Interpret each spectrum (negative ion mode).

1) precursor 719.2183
ions = [(545.1810, 999, "C31H29O9- loss of C3H10O8"), (563.1381, 371), (269.0958, 326), (449.2837, 60), (599.1968, 21)]
-> Best ion formula, uncertain: C34H39O17-. This scan alone may not settle the call. Estimated probability 0.79. RT 3145 s. Energy setting: 35.

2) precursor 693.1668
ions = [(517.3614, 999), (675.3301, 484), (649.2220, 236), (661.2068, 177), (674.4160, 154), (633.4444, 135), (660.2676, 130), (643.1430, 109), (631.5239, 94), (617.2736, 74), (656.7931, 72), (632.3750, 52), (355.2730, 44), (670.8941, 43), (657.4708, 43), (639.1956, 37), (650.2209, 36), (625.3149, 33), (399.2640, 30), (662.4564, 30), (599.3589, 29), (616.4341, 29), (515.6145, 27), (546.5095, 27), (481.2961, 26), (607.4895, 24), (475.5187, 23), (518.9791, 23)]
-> Best ion formula, uncertain: C31H33O18-. This ion alone may not settle the call. Some main peaks are unassigned, so the spectrum may be mixed. RT 3148 s. Energy setting: 35.

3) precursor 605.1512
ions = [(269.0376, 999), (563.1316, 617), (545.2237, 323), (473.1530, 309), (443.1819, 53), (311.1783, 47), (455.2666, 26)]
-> Composition C28H29O15-; not identified further. This scan alone may not settle the call. Some main peaks are unassigned, so the spectrum may be mixed. RT 3157 s. Energy setting: 35.

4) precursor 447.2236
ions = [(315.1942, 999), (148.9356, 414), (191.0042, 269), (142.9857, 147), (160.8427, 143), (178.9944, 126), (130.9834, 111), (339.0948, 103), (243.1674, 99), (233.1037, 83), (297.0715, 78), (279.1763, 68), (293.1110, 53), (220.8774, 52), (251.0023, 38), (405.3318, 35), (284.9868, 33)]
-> Composition C21H35O10-; not identified further. This scan alone may not settle the call. RT 3166 s. Energy setting: 35.

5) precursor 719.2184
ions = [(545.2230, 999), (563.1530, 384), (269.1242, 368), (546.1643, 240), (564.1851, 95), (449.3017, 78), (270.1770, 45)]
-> Best ion formula, uncertain: C34H39O17-. This scan alone may not settle the call. RT 3144 s. Energy setting: 35.

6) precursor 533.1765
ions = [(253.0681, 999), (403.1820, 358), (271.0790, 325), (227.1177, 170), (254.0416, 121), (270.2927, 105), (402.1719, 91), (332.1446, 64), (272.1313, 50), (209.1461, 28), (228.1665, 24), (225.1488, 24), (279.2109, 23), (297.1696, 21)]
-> Candidate ion formulas, none certain: C17H33N4O13S-, score 0.19. RT 3184 s. Energy setting: 35.

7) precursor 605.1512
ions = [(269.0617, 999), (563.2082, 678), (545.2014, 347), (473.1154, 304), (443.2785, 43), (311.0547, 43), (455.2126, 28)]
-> Composition C28H29O15-; not identified further. This scan alone may not settle the call. Some main peaks are unassigned, so the spectrum may be mixed. RT 3184 s. Energy setting: 35.

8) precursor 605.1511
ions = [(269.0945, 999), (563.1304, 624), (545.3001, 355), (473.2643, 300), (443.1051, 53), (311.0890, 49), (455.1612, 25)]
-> Composition C28H29O15-; not identified further. This scan alone may not settle the call. Some main peaks are unassigned, so the spectrum may be mixed. RT 3155 s. Energy setting: 35.

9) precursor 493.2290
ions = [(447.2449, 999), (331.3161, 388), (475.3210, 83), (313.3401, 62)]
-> Best ion formula, uncertain: C22H37O12-. This scan alone may not settle the call. Some main peaks are unassigned, so the spectrum may be mixed. RT 3167 s. Energy setting: 35.

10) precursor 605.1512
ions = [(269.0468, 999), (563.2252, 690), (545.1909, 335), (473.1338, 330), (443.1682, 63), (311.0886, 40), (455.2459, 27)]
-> Composition C28H29O15-; not identified further. This scan alone may not settle the call. RT 3181 s. Energy setting: 35.

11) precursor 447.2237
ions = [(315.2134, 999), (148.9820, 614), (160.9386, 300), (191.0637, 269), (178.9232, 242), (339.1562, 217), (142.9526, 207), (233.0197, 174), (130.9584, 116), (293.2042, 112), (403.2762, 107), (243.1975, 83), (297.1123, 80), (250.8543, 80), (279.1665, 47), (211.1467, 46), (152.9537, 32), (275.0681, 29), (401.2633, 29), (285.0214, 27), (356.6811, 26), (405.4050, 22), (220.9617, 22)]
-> Composition C21H35O10-; not identified further. This scan alone may not settle the call. Some main peaks are unassigned, so the spectrum may be mixed. RT 3170 s. Energy setting: 35.

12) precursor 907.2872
ions = [(599.2031, 999, "C20H39O20-"), (641.3633, 285), (743.2888, 278, "C38H47O15- loss of C4H4O7"), (581.3139, 185, "C34H45O8-"), (555.2786, 150), (399.1372, 127), (863.1979, 111), (683.1921, 98), (417.2339, 52, "C17H37O11-"), (595.3637, 37), (623.1989, 34), (889.2513, 34), (725.2332, 32), (507.2323, 28), (653.1483, 28), (637.3503, 25), (373.2960, 24), (655.2827, 21)]
-> Best ion formula, uncertain: C42H51O22-. Estimated probability 0.57. RT 3146 s. Energy setting: 35.

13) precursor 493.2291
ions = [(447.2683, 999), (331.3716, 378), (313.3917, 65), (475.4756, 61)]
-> Best ion formula, uncertain: C22H37O12-. This scan alone may not settle the call. Some main peaks are unassigned, so the spectrum may be mixed. RT 3164 s. Energy setting: 35.

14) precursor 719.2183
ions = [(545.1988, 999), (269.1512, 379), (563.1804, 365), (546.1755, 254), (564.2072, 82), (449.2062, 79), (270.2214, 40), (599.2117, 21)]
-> Best ion formula, uncertain: C34H39O17-. This scan alone may not settle the call. RT 3146 s. Energy setting: 35.

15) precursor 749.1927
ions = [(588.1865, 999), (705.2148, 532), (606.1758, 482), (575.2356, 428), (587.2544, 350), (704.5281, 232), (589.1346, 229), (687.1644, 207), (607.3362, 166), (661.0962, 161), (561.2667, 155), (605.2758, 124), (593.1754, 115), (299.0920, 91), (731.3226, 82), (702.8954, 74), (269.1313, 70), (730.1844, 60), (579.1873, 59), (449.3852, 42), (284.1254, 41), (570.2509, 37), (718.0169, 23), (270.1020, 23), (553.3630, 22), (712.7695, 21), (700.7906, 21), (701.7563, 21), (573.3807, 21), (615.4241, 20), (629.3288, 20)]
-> Candidate ion formulas, none certain: C26H43N2O19P2-, score 0.10. RT 3175 s. Energy setting: 35.

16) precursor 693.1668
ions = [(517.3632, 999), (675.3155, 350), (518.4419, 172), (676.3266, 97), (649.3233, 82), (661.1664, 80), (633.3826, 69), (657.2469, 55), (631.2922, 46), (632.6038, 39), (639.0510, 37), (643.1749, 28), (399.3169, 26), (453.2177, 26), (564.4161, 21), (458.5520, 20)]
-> Best ion formula, uncertain: C31H33O18-. This ion alone may not settle the call. Some main peaks are unassigned, so the spectrum may be mixed. RT 3149 s. Energy setting: 35.

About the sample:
Listed for the study as a whole: Petroselinum crispum, blank sample
Acquired on: LTQ-FT (Thermo Fisher Scientific)
Sample metadata: organism: Petroselinum crispum; tissue: shoot; cultivar: Paramount; treatment: greenhouse grown, 34S labeled
Project: LC-MS analysis of parsley
